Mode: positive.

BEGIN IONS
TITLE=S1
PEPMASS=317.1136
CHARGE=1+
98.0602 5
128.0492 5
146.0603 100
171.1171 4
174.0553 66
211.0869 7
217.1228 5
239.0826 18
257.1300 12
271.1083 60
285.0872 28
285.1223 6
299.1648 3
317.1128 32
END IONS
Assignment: [M+H]+ of C16H16N2O5; a weak lead is 5-methoxy-5-oxo-2-(quinoline-2-carbonylamino)pentanoic acid, COC(=O)CCC(NC(=O)c1ccc2ccccc2n1)C(=O)O or something close to it. Class: Carboxylic acids and derivatives. Retention 7.1 min.
Ranked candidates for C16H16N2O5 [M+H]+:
5-methoxy-5-oxo-2-(quinoline-2-carbonylamino)pentanoic acid, COC(=O)CCC(NC(=O)c1ccc2ccccc2n1)C(=O)O 35%
something else 65%

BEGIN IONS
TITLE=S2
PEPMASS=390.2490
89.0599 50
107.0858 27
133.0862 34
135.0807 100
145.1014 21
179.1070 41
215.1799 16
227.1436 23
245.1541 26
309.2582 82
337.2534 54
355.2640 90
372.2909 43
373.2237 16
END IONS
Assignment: Likely formula C19H32O7 ([M+NH4]+, ion C19H36NO7+). A better scan would help confirm this. Retention 7.3 min.
Ranked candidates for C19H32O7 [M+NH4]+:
Cc1ccc(OCCOCCOCCOCCOCCOCCO)cc1 (in silico) 8%
Cc1cccc(OCCOCCOCCOCCOCCOCCO)c1 (in silico) 3%
something else 89%

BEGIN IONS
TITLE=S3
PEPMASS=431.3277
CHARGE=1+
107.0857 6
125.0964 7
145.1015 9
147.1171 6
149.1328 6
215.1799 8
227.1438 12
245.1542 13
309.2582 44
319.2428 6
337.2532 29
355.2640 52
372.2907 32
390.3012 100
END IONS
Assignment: Ion formula probably C26H43N2O3+. Another ion of the same compound would help confirm this. Retention 7.4 min.

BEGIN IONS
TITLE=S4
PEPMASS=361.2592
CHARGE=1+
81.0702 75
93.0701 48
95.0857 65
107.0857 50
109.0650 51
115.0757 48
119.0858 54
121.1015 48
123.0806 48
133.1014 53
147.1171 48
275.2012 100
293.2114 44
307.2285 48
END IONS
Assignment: Neutral losses: 3 H2O to 307.2285. By mass alone: 147.1171 C11H15+, 133.1014 C10H13+, 119.0858 C9H11+, 115.0757 C6H11O2+, 109.0650 C7H9O+, 107.0857 C8H11+, 95.0857 C7H11+, 81.0702 C6H9+. Retention 7.5 min.

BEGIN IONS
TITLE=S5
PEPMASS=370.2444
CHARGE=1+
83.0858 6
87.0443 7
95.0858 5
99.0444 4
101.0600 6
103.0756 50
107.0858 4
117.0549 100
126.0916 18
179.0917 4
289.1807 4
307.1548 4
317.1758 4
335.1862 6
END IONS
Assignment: Ion formula probably C16H36NO8+. Another ion of the same compound would help confirm this. Retention 7.5 min.

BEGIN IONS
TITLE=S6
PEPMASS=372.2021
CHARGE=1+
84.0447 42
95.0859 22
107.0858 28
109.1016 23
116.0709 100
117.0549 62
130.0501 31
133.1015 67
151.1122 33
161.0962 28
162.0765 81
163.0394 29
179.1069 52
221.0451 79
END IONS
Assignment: Ion formula probably C18H30NO7+. Retention 7.6 min.

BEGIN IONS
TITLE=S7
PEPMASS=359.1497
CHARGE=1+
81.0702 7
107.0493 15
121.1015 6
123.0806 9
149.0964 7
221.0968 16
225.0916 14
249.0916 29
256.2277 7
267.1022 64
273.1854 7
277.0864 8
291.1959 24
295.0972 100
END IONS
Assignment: Likely formula C20H22O6 ([M+H]+, ion C20H23O6+). Retention 8.0 min.

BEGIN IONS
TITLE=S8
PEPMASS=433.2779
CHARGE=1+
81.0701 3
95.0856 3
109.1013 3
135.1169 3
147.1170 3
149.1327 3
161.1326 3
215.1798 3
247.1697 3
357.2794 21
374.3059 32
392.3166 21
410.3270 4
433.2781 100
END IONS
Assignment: The ion is C20H42NaO8+. Another ion of the same compound would help confirm this. Retention 8.1 min.

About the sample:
Source given for the study: environmental samples
Acquired on: Q Exactive
Sample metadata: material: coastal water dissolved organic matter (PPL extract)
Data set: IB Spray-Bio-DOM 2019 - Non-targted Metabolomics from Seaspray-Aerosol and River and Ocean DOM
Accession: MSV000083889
